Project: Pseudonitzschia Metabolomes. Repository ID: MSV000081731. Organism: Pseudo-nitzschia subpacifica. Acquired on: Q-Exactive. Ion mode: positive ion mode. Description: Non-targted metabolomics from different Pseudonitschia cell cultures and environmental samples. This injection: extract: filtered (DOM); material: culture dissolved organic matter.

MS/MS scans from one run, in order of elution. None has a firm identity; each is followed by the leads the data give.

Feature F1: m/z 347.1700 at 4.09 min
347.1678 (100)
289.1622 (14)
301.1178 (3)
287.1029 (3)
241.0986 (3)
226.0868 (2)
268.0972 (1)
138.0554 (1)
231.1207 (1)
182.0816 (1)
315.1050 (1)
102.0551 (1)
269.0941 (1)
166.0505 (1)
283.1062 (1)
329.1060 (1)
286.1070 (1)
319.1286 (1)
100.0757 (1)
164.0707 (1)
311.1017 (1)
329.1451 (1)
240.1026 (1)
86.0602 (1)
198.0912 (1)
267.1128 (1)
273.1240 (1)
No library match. Formula: undetermined. By mass alone: 138.0554 C7H8NO2+, 102.0551 C4H8NO2+, 100.0757 C5H10NO+, 86.0602 C4H8NO+.

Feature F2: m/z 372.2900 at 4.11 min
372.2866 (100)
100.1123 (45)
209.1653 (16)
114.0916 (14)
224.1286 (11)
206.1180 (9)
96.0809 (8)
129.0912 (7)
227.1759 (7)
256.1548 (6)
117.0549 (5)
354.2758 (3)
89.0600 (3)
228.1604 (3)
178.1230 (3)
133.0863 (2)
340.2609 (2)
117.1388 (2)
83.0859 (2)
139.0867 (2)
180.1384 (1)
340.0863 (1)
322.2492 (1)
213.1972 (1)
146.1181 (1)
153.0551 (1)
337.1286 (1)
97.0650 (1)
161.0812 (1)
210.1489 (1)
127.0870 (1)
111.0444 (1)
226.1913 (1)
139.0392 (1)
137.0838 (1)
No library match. Formula: undetermined. By mass alone: 133.0863 C6H13O3+, 129.0912 C7H13O2+, 117.0549 C5H9O3+, 114.0916 C6H12NO+, 100.1123 C6H14N+, 96.0809 C6H10N+, 89.0600 C4H9O2+.

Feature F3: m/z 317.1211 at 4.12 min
317.1209 (100) C12H22NaO8+ precursor
259.1154 (13) C10H20NaO6+
240.1233 (2)
272.1493 (1)
299.1006 (1)
257.0930 (1)
285.0873 (1)
201.0734 (1) C7H14NaO5+
93.0698 (1) C7H9+
243.1348 (1)
Tentative composition C12H22NaO8+. (p = 0.73)

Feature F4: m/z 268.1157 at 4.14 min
268.1157 (100) C11H19NNaO5+ precursor
101.0600 (11) C5H9O2+
193.1088 (7)
159.1019 (6) C8H15O3+
222.1357 (5)
117.0549 (4) C5H9O3+
250.1304 (3)
236.0918 (2)
115.0753 (2) C6H11O2+
225.1233 (2)
250.1076 (2)
240.1455 (2)
222.1136 (2)
168.1002 (1) C7H15NNaO2+
190.0874 (1) C11H12NO2+
208.1190 (1) C8H18NO5+
208.0972 (1) C11H14NO3+
97.0649 (1) C6H9O+
226.0173 (1)
Tentative composition C11H19NNaO5+. (p = 0.51)

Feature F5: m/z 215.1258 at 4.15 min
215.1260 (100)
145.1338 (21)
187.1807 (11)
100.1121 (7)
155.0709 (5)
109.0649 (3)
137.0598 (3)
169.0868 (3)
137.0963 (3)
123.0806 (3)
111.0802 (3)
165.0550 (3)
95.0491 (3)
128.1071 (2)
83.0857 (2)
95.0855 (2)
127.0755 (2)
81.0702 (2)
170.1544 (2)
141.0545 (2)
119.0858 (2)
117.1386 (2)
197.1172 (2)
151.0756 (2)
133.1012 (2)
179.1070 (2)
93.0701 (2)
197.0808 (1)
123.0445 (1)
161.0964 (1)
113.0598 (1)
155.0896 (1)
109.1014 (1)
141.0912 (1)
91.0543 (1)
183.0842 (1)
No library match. Formula: undetermined. By mass alone: 155.0709 C8H11O3+, 145.1338 C7H17N2O+, 141.0545 C7H9O3+, 111.0802 C7H11O+, 95.0855 C7H11+, 95.0491 C6H7O+.

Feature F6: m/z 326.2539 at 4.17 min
281.1960 (100) C13H29O6+
103.0755 (86) C5H11O2+
89.0599 (64) C4H9O2+
147.1018 (38) C7H15O3+
161.1174 (28) C8H17O3+
308.1133 (19)
100.0758 (17)
165.1127 (16) C7H17O4+
117.0912 (15) C6H13O2+
223.1549 (14) C10H23O5+
101.0598 (9) C5H9O2+
205.1441 (7)
107.0705 (7) C4H11O3+
294.0977 (6)
262.1102 (6)
280.1559 (6)
308.1491 (6)
117.0546 (5) C5H9O3+
87.0444 (5) C4H7O2+
280.1209 (5)
248.0930 (5)
291.1224 (5)
276.0869 (5)
266.1031 (3)
103.0392 (3)
150.0913 (3)
179.1283 (2)
219.1591 (2)
114.0916 (2)
131.1184 (2)
220.0978 (2)
177.0909 (2)
290.1057 (2)
308.1855 (2)
309.1335 (2)
190.0862 (2)
Tentative composition C15H36NO6+. (p = 0.59)

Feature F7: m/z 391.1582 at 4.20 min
391.1573 (100) C15H28NaO10+ precursor
333.1524 (30) C13H26NaO8+
149.0237 (15) C8H5O3+
167.0340 (1)
373.1693 (1)
373.1316 (1)
327.1224 (1)
C15H28NaO10+; most likely C15H28O10 as [M+Na]+. No structure assigned. A better scan would help confirm this. (p = 0.70).
Possible structures for C15H28O10 [M+Na]+ (probability): COC(=O)COCCOCCOCCOCCOCCOCC(=O)O (28%); none of these (72%)

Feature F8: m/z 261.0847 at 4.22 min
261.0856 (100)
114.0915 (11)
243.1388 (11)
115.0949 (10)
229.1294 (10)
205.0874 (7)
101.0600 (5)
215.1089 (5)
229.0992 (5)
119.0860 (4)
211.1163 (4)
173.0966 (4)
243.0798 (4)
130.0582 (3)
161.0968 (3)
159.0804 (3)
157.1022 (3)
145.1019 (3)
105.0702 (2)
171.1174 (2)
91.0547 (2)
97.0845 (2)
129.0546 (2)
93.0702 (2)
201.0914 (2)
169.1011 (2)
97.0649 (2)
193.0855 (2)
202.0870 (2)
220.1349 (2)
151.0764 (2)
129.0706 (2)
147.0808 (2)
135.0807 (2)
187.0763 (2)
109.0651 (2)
The ion is C11H14N2NaO4+. This ion alone may not settle the call.

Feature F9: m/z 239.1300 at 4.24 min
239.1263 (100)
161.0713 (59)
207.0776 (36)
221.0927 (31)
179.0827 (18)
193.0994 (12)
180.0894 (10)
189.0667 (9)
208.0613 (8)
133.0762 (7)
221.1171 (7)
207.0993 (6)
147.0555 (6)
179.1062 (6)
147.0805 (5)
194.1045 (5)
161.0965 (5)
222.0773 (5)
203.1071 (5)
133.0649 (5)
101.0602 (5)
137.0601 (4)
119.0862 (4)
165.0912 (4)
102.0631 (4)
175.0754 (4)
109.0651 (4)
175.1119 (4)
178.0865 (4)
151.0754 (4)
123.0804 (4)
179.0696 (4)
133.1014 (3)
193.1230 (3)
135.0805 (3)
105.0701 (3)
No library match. Formula: undetermined. By mass alone: 137.0601 C8H9O2+, 133.1014 C10H13+, 133.0762 C8H9N2+, 119.0862 C9H11+, 109.0651 C7H9O+, 105.0701 C8H9+, 101.0602 C5H9O2+.

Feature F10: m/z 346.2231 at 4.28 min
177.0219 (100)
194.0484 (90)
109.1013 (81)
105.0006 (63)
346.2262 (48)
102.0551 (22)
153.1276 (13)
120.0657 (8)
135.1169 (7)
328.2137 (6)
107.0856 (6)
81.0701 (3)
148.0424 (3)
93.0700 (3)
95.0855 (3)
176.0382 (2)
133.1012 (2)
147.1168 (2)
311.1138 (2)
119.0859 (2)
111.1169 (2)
The ion is C17H32NO6+. A better scan would help confirm this.

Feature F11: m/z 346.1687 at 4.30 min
177.0219 (100) C6H9O4S+
194.0484 (90) C6H12NO4S+
109.1013 (76) C8H13+
105.0006 (63) C3H5O2S+
153.1276 (12) C10H17O+
135.1169 (6) C10H15+
107.0857 (4) C8H11+
148.0429 (4)
93.0701 (3)
176.0380 (2)
95.0857 (2)
81.0702 (2)
346.1646 (1) C16H28NO5S+ precursor
102.0552 (1)
111.1166 (1)
130.0324 (1)
Tentative composition C16H28NO5S+. (p = 0.51)

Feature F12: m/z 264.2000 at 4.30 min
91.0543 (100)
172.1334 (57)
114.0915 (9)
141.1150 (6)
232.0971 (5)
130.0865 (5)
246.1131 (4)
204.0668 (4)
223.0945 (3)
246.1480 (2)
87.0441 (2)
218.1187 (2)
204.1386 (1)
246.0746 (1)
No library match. Formula candidates: C13H30NO2S+ (score 0.19, explains 67%).

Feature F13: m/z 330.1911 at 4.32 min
100.0758 (100) C5H10NO+
330.1909 (68) C16H28NO6+ precursor
160.0971 (41) C7H14NO3+
113.0598 (35) C6H9O2+
142.0866 (2)
295.1148 (2)
Tentative composition C16H28NO6+. (p = 0.54)

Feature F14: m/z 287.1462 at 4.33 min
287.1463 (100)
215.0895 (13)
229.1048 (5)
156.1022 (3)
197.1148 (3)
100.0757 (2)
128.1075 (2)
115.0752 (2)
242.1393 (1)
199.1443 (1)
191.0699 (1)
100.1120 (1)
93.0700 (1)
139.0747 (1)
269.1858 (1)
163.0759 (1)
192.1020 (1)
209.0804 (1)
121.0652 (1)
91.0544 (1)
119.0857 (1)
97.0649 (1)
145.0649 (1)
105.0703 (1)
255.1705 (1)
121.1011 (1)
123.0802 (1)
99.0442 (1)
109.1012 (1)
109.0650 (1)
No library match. Formula: undetermined. By mass alone: 156.1022 C8H14NO2+, 115.0752 C6H11O2+, 100.1120 C6H14N+, 100.0757 C5H10NO+, 93.0700 C7H9+.

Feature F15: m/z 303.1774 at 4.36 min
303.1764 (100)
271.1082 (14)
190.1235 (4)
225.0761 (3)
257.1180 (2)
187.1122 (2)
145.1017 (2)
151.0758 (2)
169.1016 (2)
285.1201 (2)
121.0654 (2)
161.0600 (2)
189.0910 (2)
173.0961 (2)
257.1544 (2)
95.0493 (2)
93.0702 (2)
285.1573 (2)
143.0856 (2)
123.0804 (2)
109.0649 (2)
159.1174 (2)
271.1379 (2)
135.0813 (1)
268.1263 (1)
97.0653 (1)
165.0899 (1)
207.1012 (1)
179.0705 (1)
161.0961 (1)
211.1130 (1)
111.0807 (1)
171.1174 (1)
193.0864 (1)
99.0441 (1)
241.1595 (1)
Tentative composition C13H28NaO6+. This ion alone may not settle the call.

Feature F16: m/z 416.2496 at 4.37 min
117.0547 (100) C5H9O3+
89.0598 (62) C4H9O2+
133.0861 (44) C6H13O3+
177.1124 (15) C8H17O4+
161.0814 (11) C7H13O4+
363.1452 (10)
87.0444 (9) C4H7O2+
335.1128 (8)
399.2214 (7)
381.1568 (4)
122.0713 (4)
363.1055 (3)
381.1153 (3)
303.0860 (3)
261.1134 (3)
353.1224 (3)
345.1336 (3)
229.1236 (3)
398.2639 (3)
335.1496 (3)
161.0947 (3)
321.0962 (2)
137.0601 (2)
163.0758 (2)
170.1541 (2)
289.1082 (2)
231.1026 (2)
187.1122 (2)
151.0759 (2)
307.1187 (2)
191.1057 (2)
239.1092 (2)
247.0958 (2)
145.1016 (2)
205.0865 (2)
101.0602 (2)
[M+NH4]+ of C17H34O10; a weak lead is COC(=O)COCCOCCOCCOCCOCCOCCOCCO or something close to it. Likely class: Carboxylic acids and derivatives. (p = 0.52).
Possible structures for C17H34O10 [M+NH4]+ (probability): COC(=O)COCCOCCOCCOCCOCCOCCOCCO (38%); none of these (62%)
